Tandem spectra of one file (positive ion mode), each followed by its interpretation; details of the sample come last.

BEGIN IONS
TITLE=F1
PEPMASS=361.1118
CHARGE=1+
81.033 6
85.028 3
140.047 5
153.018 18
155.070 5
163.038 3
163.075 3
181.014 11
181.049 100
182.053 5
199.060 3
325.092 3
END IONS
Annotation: Candidate ion formulas, none certain: C15H21O10+ 0.43. Neutral losses: C6H12O6 to 181.049. By mass alone: 81.033 C5H5O+. RT = 5.2 min

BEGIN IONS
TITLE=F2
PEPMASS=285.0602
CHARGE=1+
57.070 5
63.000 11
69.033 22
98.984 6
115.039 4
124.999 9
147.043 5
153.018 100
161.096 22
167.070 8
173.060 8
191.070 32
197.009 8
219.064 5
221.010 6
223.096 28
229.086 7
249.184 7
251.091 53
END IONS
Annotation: Neutral losses: C5H8O4 to 153.018. By mass alone: 69.033 C4H5O+. RT = 5.1 min

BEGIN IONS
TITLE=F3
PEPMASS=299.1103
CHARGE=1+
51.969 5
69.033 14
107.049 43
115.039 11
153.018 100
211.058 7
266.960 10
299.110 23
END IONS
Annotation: [M+Na]+ of C12H20O7; best candidate, uncertain: Triethyl citrate, CCOC(=O)CC(O)(CC(=O)OCC)C(=O)OCC. Another ion of the same compound would help confirm this. RT = 5.2 min.
Peak assignments: 299.110 = C12H20NaO7+ (precursor); 211.058 = C8H12NaO5+ (C4H8O2 lost); 153.018 = C7H5O4+; 115.039 = C5H7O3+; 107.049 = C7H7O+; 69.033 = C4H5O+

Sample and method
Listed for the study as a whole: Aspergillaceae sp., Meruliaceae sp.
Acquired on: Q Exactive Plus
Extract: 50/50 methanol/water
Material: unwetted wood shavings
Study: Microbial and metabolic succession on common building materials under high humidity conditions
Tags: metabolomics, built environment, wood
